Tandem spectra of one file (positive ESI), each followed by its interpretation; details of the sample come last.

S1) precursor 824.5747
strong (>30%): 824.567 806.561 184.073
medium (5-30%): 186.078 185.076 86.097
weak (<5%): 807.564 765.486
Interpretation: Likely the lipid PC 38:5;O (C46H82NO9P, [M+H]+). (p = 0.86).
Peaks: 184.073 = C5H15NO4P+; 86.097 = C5H12N+

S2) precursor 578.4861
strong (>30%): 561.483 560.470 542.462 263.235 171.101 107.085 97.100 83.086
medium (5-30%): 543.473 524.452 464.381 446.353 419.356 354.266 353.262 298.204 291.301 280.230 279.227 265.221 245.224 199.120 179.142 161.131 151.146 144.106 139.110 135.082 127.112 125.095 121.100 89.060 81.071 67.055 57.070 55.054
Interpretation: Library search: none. Formula: undetermined. Losses from the precursor: 2 H2O to 542.462, 3 H2O to 524.452. Fragments with one fitting formula: 107.085 C8H11+, 97.100 C7H13+, 89.060 C4H9O2+, 83.086 C6H11+, 81.071 C6H9+, 67.055 C5H7+, 57.070 C4H9+, 55.054 C4H7+. Often a marker: 89.060 (polyethylene glycol unit); isomers are possible.

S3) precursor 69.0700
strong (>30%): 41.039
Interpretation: Tentative composition C5H9+. (p = 0.88).
Structure candidates for C5H10O [M+H-H2O]+, most likely first: 2-methyl-3-buten-2-ol, C=CC(C)(C)O 21%; PRENOL, CC(C)=CCO 4%; none of these 75%
Peaks: 41.039 = C3H5+ loss of C2H4

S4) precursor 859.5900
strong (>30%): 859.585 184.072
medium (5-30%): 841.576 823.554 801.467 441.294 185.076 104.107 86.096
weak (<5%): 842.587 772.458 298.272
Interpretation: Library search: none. Formula: undetermined. Fragments with one fitting formula: 104.107 C5H14NO+, 86.096 C5H12N+.

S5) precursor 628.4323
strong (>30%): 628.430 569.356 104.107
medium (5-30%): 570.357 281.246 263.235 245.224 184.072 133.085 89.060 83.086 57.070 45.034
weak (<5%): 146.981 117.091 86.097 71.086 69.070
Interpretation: Likely the lipid LPC 26:4 (C34H62NO7P, [M+H]+). (p = 0.74).
Peaks: 628.430 = C34H63NO7P+ (precursor); 569.356 = C31H54O7P+ loss of C3H9N; 281.246 = C18H33O2+; 263.235 = C18H31O+; 245.224 = C18H29+; 184.072 = C5H15NO4P+; 117.091 = C6H13O2+; 104.107 = C5H14NO+; 86.097 = C5H12N+; 83.086 = C6H11+; 71.086 = C5H11+; 69.070 = C5H9+; 57.070 = C4H9+; 45.034 = C2H5O+

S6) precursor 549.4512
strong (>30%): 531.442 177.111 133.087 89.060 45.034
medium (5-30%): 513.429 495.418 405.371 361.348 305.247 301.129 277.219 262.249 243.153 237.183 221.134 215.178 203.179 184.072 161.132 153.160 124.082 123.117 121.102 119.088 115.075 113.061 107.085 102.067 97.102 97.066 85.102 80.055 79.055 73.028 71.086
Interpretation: Tentative composition C34H61O5+. (p = 0.76).
Peaks: 531.442 = C34H59O4+ loss of H2O; 513.429 = C34H57O3+ loss of 2 H2O; 495.418 = C34H55O2+ loss of 3 H2O; 405.371 = C27H49O2+; 361.348 = C25H45O+; 305.247 = C20H33O2+; 237.183 = C15H25O2+; 215.178 = C16H23+; 203.179 = C15H23+; 161.132 = C12H17+; 123.117 = C9H15+; 121.102 = C9H13+; 115.075 = C6H11O2+; 113.061 = C6H9O2+; 107.085 = C8H11+; 97.102 = C7H13+; 97.066 = C6H9O+; 85.102 = C6H13+; 79.055 = C6H7+; 73.028 = C3H5O2+; 71.086 = C5H11+; 45.034 = C2H5O+

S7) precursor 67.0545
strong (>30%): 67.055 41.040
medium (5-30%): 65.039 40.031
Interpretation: Tentative composition C5H7+. (p = 0.89).
Peaks: 67.055 = C5H7+ (precursor); 41.040 = C3H5+ loss of C2H2

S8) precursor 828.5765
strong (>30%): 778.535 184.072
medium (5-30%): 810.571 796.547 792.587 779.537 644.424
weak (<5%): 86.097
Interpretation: Tentative composition C45H83NO10P+. (p = 0.80).
Peaks: 796.547 = C44H79NO9P+ loss of CH4O; 778.535 = C44H77NO8P+ loss of CH6O2; 644.424 = C34H63NO8P+; 184.072 = C5H15NO4P+; 86.097 = C5H12N+

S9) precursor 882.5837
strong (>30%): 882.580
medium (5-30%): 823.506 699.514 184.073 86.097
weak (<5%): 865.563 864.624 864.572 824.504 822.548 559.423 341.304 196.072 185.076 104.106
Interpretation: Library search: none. Formula: undetermined. Losses from the precursor: H2O to 864.572, C3H9N to 823.506. Fragments with one fitting formula: 104.106 C5H14NO+, 86.097 C5H12N+.

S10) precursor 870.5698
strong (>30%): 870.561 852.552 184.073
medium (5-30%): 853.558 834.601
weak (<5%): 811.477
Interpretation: Likely the lipid PC 42:10;O (C50H80NO9P, [M+H]+). (p = 0.80).
Peaks: 870.561 = C50H81NO9P+ (precursor); 852.552 = C50H79NO8P+ loss of H2O; 184.073 = C5H15NO4P+

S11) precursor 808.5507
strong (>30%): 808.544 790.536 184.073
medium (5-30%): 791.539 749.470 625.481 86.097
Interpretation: Tentative composition C45H79NO9P+.
Peaks: 808.544 = C45H79NO9P+ (precursor); 790.536 = C45H77NO8P+ loss of H2O; 749.470 = C42H70O9P+ loss of C3H9N; 184.073 = C5H15NO4P+; 86.097 = C5H12N+

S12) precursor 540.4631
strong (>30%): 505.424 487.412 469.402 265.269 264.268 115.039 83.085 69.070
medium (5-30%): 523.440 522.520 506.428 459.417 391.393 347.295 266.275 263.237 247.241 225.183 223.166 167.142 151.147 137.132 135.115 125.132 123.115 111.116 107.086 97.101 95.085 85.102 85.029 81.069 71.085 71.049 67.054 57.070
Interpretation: Tentative composition C32H62NO5+. (p = 0.55).
Peaks: 505.424 = C32H57O4+ loss of H2O + NH3; 487.412 = C32H55O3+ loss of 2 H2O + NH3; 469.402 = C32H53O2+ loss of H9NO3; 459.417 = C31H55O2+ loss of CH7NO3; 391.393 = C27H51O+; 264.268 = C18H34N+; 263.237 = C18H31O+; 247.241 = C18H31+; 225.183 = C14H25O2+; 167.142 = C11H19O+; 151.147 = C11H19+; 137.132 = C10H17+; 125.132 = C9H17+; 123.115 = C9H15+; 115.039 = C5H7O3+; 111.116 = C8H15+; 107.086 = C8H11+; 97.101 = C7H13+; 95.085 = C7H11+; 85.102 = C6H13+; 85.029 = C4H5O2+; 83.085 = C6H11+; 81.069 = C6H9+; 71.085 = C5H11+; 71.049 = C4H7O+; 69.070 = C5H9+; 67.054 = C5H7+; 57.070 = C4H9+

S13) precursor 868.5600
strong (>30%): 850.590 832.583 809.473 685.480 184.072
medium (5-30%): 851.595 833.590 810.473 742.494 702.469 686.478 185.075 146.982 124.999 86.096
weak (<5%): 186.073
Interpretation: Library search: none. Formula: undetermined. Losses from the precursor: HCl to 832.583. Fragments with one fitting formula: 86.096 C5H12N+.

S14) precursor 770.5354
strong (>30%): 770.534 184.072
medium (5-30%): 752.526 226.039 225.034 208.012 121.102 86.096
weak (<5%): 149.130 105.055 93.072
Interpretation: Likely the lipid PC 34:4;O (C42H76NO9P, [M+H]+). (p = 0.74).
Peaks: 770.534 = C42H77NO9P+ (precursor); 752.526 = C42H75NO8P+ loss of H2O; 184.072 = C5H15NO4P+; 121.102 = C9H13+; 105.055 = C4H9O3+; 86.096 = C5H12N+

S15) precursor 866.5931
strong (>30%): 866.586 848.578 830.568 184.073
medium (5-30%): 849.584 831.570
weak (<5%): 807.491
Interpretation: Likely formula C48H84NO10P ([M+H]+, ion C48H85NO10P+). (p = 0.77).
Peaks: 866.586 = C48H85NO10P+ (precursor); 848.578 = C48H83NO9P+ loss of H2O; 830.568 = C48H81NO8P+ loss of 2 H2O; 184.073 = C5H15NO4P+

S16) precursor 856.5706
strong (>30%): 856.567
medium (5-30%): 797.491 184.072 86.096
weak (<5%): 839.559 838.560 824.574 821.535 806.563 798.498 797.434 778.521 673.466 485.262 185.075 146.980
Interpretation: Tentative composition C46H83NO11P+. (p = 0.54).
Peaks: 856.567 = C46H83NO11P+ (precursor); 838.560 = C46H81NO10P+ loss of H2O; 821.535 = C46H78O10P+ loss of H2O + NH3; 797.491 = C43H74O11P+ loss of C3H9N; 778.521 = C40H77NO11P+ loss of C6H6; 184.072 = C5H15NO4P+; 86.096 = C5H12N+

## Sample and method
Source: Homo sapiens
Instrument: 6545 Q-TOF LC/MS
Data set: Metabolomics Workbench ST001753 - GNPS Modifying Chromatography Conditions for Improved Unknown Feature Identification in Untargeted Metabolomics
Tags: GNPS
MassIVE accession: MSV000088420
